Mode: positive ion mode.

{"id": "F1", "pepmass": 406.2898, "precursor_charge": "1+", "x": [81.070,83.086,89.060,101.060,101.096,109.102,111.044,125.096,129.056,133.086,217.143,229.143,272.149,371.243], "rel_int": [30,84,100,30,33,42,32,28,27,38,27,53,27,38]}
Small ions: 125.096 C8H13O+, 111.044 C6H7O2+, 109.102 C8H13+, 101.096 C6H13O+, 101.060 C5H9O2+, 89.060 C4H9O2+, 83.086 C6H11+, 81.070 C6H9+. No formula scored well. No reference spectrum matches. Elutes at 248 s.

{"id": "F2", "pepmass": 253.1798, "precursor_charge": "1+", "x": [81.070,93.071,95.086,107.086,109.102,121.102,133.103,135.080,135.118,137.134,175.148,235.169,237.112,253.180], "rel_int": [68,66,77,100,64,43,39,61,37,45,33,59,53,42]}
Precursor loses H2O to 235.169. C15H25O3+; most likely C15H24O3 as [M+H]+. No structure assigned. Elutes at 238 s.

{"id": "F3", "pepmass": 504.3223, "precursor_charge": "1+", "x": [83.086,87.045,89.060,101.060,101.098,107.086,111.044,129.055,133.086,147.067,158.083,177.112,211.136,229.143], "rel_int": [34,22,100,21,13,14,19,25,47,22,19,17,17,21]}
Small ions: 129.055 C6H9O3+, 111.044 C6H7O2+, 107.086 C8H11+, 101.060 C5H9O2+, 89.060 C4H9O2+, 87.045 C4H7O2+, 83.086 C6H11+. No formula scored well. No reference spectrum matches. Elutes at 270 s.

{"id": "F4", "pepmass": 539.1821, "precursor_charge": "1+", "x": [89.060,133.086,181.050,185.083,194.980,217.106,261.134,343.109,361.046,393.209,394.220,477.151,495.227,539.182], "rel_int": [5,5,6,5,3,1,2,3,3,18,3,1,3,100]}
Small ions: 89.060 C4H9O2+. No formula scored well. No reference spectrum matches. Elutes at 106 s.

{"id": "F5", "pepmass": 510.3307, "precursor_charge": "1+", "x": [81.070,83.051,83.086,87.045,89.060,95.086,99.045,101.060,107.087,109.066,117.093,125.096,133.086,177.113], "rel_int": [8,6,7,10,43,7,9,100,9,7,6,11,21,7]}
Small ions: 125.096 C8H13O+, 101.060 C5H9O2+, 99.045 C5H7O2+, 95.086 C7H11+, 89.060 C4H9O2+, 87.045 C4H7O2+, 83.086 C6H11+, 81.070 C6H9+. No formula scored well. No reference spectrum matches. Elutes at 267 s.

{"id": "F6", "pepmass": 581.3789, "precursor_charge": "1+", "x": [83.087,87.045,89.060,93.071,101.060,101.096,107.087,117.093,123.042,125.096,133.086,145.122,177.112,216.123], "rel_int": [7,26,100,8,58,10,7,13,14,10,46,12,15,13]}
Small ions: 125.096 C8H13O+, 101.096 C6H13O+, 101.060 C5H9O2+, 89.060 C4H9O2+, 87.045 C4H7O2+. No formula scored well. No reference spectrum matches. Elutes at 273 s.

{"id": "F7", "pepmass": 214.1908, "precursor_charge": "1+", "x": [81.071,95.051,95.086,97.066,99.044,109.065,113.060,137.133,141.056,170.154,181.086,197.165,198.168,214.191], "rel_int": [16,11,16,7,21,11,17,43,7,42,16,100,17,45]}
Precursor loses NH3 to 197.165. C11H24N3O+; most likely C11H23N3O as [M+H]+. No structure assigned. (p = 0.90). Elutes at 98 s.
Chance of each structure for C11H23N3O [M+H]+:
- (5-amino-1,3,3-trimethylcyclohexyl)methylurea, CC1(C)CC(N)CC(C)(CNC(N)=O)C1 (23%)
- [3-(aminomethyl)-3,5,5-trimethylcyclohexyl]urea, CC1(C)CC(NC(N)=O)CC(C)(CN)C1 (4%)
- something else (73%)

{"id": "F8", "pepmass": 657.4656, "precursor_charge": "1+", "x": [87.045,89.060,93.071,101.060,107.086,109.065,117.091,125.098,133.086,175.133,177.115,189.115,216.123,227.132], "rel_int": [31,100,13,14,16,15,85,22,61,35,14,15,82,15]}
Small ions: 117.091 C6H13O2+, 109.065 C7H9O+, 107.086 C8H11+, 101.060 C5H9O2+, 89.060 C4H9O2+, 87.045 C4H7O2+. No formula scored well. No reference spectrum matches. Elutes at 265 s.

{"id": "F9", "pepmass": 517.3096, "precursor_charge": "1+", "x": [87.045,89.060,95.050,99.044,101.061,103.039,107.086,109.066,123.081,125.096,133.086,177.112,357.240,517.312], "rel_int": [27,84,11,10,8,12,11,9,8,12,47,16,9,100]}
Small ions: 125.096 C8H13O+, 123.081 C8H11O+, 107.086 C8H11+, 103.039 C4H7O3+, 99.044 C5H7O2+, 95.050 C6H7O+, 89.060 C4H9O2+, 87.045 C4H7O2+. No formula scored well. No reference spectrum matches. Elutes at 214 s.

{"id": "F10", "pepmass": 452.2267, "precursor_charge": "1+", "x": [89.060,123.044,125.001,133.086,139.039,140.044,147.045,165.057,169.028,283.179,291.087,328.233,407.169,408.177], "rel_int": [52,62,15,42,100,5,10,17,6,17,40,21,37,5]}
Small ions: 139.039 C7H7O3+, 123.044 C7H7O2+, 89.060 C4H9O2+. No formula scored well. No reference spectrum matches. Elutes at 51 s.

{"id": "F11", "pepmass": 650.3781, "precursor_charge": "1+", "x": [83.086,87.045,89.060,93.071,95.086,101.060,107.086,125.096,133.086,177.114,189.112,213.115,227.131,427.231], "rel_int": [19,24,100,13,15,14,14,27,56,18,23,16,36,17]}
Small ions: 125.096 C8H13O+, 107.086 C8H11+, 101.060 C5H9O2+, 95.086 C7H11+, 89.060 C4H9O2+, 87.045 C4H7O2+, 83.086 C6H11+. No formula scored well. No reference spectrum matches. Elutes at 275 s.

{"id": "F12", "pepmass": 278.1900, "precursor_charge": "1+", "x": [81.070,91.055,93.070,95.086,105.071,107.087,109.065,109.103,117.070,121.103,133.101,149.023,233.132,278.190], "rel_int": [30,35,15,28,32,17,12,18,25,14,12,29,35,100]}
Precursor loses C2H7N to 233.132. Ion formula C20H24N+; adduct and structure open. Elutes at 266 s.

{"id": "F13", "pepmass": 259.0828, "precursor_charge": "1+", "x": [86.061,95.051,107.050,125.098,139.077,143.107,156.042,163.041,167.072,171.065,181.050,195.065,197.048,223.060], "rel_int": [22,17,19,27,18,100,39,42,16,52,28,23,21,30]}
Small ions: 143.107 C8H15O2+, 107.050 C7H7O+. No formula scored well. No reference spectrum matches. Elutes at 97 s.

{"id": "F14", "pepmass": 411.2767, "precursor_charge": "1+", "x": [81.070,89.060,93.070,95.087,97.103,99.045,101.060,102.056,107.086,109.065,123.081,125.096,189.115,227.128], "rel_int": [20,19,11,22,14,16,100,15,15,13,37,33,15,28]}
Small ions: 125.096 C8H13O+, 123.081 C8H11O+, 109.065 C7H9O+, 107.086 C8H11+, 101.060 C5H9O2+, 99.045 C5H7O2+, 89.060 C4H9O2+, 81.070 C6H9+. No formula scored well. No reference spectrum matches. Elutes at 227 s.

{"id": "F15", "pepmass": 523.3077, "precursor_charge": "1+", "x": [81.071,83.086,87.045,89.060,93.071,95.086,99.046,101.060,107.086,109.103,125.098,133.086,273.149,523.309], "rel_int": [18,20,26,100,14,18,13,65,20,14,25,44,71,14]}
Small ions: 107.086 C8H11+, 101.060 C5H9O2+, 95.086 C7H11+, 89.060 C4H9O2+, 87.045 C4H7O2+, 83.086 C6H11+, 81.071 C6H9+. No formula scored well. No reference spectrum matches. Elutes at 278 s.

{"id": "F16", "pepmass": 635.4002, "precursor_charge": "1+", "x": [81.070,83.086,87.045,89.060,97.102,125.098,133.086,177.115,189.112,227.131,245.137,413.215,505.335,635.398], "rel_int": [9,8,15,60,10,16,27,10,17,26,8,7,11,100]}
Small ions: 97.102 C7H13+, 89.060 C4H9O2+, 87.045 C4H7O2+, 83.086 C6H11+, 81.070 C6H9+. No formula scored well. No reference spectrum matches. Elutes at 268 s.

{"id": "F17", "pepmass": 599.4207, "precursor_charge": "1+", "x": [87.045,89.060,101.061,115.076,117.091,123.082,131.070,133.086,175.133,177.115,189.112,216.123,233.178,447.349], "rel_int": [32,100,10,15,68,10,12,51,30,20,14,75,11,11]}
Small ions: 131.070 C6H11O3+, 117.091 C6H13O2+, 115.076 C6H11O2+, 89.060 C4H9O2+, 87.045 C4H7O2+. No formula scored well. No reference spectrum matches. Elutes at 249 s.

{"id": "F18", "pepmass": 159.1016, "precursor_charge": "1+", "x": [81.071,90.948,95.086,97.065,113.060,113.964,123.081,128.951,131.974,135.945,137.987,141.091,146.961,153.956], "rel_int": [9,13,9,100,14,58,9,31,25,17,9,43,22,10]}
Precursor loses H2O to 141.091, C2H6O to 113.060. C8H15O3+; most likely C8H14O3 as [M+H]+. No structure assigned. Some main peaks are unassigned, so the spectrum may be mixed. Elutes at 47 s.

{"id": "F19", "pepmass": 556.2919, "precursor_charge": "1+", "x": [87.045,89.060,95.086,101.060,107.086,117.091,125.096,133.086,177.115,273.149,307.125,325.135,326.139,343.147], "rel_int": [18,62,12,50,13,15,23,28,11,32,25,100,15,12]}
Small ions: 125.096 C8H13O+, 117.091 C6H13O2+, 107.086 C8H11+, 101.060 C5H9O2+, 95.086 C7H11+, 89.060 C4H9O2+, 87.045 C4H7O2+. No formula scored well. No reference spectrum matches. Elutes at 278 s.

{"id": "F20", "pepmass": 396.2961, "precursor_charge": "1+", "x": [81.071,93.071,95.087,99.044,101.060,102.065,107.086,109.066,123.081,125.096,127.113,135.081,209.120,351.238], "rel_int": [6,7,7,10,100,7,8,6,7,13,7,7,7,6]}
C19H42NO7+; most likely C19H38O7 as [M+NH4]+. No structure assigned. (p = 0.82). Elutes at 219 s.

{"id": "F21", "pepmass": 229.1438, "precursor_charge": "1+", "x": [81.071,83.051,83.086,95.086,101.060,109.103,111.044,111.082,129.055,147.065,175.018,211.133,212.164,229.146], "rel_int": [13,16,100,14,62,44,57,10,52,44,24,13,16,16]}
Precursor loses H2O to 211.133, C6H10O4 to 83.086. C12H21O4+; most likely C12H20O4 as [M+H]+. No structure assigned. (p = 0.86). Elutes at 237 s.
Chance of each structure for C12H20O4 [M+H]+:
- 1,8-dioxacyclotetradecane-2,7-dione, O=C1CCCCC(=O)OCCCCCCO1 (10%)
- 2-pentyl-1,3-dioxonane-4,9-dione, CCCCCC1OC(=O)CCCCC(=O)O1 (7%)
- something else (83%)

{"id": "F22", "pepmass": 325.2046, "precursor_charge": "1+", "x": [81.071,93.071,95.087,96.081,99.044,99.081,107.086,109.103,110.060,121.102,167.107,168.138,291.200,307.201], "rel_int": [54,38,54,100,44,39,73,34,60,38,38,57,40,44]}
Small ions: 121.102 C9H13+, 110.060 C6H8NO+, 107.086 C8H11+, 99.081 C6H11O+, 99.044 C5H7O2+, 96.081 C6H10N+, 81.071 C6H9+. No formula scored well. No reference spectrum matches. Elutes at 255 s.

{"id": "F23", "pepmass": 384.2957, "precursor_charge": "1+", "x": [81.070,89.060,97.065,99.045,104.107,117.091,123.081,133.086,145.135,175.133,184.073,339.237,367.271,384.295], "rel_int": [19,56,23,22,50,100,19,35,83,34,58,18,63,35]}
Precursor loses NH3 to 367.271. Small ions: 123.081 C8H11O+, 117.091 C6H13O2+, 104.107 C5H14NO+, 99.045 C5H7O2+, 97.065 C6H9O+, 89.060 C4H9O2+, 81.070 C6H9+. No formula scored well. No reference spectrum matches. Elutes at 191 s.

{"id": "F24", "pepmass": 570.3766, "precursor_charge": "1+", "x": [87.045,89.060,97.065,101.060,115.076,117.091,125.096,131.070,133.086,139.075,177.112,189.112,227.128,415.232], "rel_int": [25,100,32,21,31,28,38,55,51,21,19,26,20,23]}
Small ions: 131.070 C6H11O3+, 125.096 C8H13O+, 117.091 C6H13O2+, 115.076 C6H11O2+, 101.060 C5H9O2+, 97.065 C6H9O+, 89.060 C4H9O2+, 87.045 C4H7O2+. Ranked ion formulas (unconfirmed): C27H57NO9P+ (score 0.52, explains 92%). If right, neutral C27H56NO9P, [M+H]+. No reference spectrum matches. Elutes at 263 s.

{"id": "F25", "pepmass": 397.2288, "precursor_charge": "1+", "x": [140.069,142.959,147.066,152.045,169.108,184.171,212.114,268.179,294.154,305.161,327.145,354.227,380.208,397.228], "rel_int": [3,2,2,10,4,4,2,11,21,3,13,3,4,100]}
Small ions: 169.108 C7H13N4O+, 152.045 C6H6N3O2+, 147.066 C6H11O4+. No formula scored well. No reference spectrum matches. Elutes at 74 s.

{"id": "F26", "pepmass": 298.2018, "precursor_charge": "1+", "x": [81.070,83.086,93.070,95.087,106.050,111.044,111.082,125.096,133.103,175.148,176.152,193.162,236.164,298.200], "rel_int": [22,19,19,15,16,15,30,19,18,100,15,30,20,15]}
Ion formula probably C16H28NO4+. (p = 0.84). Elutes at 209 s.

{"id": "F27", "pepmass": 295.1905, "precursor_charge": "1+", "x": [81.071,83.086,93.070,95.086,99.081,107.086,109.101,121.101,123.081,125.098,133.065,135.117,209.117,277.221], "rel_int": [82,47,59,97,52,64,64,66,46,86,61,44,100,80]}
C17H27O4+; most likely C17H26O4 as [M+H]+. No structure assigned. (p = 0.79). Elutes at 265 s.

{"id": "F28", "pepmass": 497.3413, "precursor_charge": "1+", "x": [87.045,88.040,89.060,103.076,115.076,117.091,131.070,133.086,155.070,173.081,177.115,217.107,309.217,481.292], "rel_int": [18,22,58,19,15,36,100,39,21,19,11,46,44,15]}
Small ions: 131.070 C6H11O3+, 117.091 C6H13O2+, 115.076 C6H11O2+, 103.076 C5H11O2+, 89.060 C4H9O2+, 88.040 C3H6NO2+, 87.045 C4H7O2+. No formula scored well. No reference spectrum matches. Elutes at 237 s.

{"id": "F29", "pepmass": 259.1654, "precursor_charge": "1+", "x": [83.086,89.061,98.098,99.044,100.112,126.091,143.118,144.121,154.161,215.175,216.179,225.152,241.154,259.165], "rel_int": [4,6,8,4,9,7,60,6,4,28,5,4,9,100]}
Precursor loses CO2 to 215.175. C12H23N2O4+; most likely C12H22N2O4 as [M+H]+. No structure assigned. (p = 0.82). Elutes at 159 s.

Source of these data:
Source given for the study: environmental samples
Mass spectrometer: Q Exactive
Study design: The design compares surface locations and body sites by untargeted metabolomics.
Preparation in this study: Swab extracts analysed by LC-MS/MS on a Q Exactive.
Run details: area: passenger; material: car surface swab
Data set: MS Human habitat Group 3
Keywords: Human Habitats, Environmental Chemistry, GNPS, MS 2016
